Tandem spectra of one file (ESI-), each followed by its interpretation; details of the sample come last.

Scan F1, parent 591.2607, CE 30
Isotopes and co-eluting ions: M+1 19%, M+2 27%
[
m/z = 152.9970; ab = 38.9
m/z = 275.2021; ab = 100.0; id = C18H27O2-
m/z = 591.2551; ab = 30.2; id = precursor
]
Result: Likely the lipid LPI 18:4 (C27H45O12P, [M-H]-). A better scan would help confirm this. Eluted at 6.1 min.

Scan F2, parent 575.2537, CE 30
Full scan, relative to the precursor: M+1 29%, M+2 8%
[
m/z = 164.9860; ab = 10.8; id = C4H5O5S-
m/z = 206.9968; ab = 6.1; id = C6H7O6S-
m/z = 225.0060; ab = 12.9; id = C6H9O7S-
m/z = 293.2123; ab = 15.0; id = C18H29O3-
m/z = 299.0403; ab = 3.8; id = C12H11O9-
m/z = 575.2537; ab = 100.0; id = precursor
]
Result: Tentatively the lipid SQMG 18:4 (C27H44O11S, [M-H]-). Eluted at 6.2 min.

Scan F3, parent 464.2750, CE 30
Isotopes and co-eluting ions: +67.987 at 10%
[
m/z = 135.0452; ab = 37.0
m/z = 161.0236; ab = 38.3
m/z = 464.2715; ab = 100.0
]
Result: Tentative composition C26H39O7-. The selected precursor is its M+1 isotope peak. Eluted at 6.2 min.

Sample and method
Species: Ipomoea batatas
Instrument: Shimadzu LCMS-9030
Run details: strain: Atacama; extract: 80% methanol; material: leaves; method: reversed-phase C18, negative mode, Shimadzu LCMS-9030 qTOF; chromatography: Reversed phase; Shim pack Velox C18 (100 x 2.1 mm, 2.7 um)
Study: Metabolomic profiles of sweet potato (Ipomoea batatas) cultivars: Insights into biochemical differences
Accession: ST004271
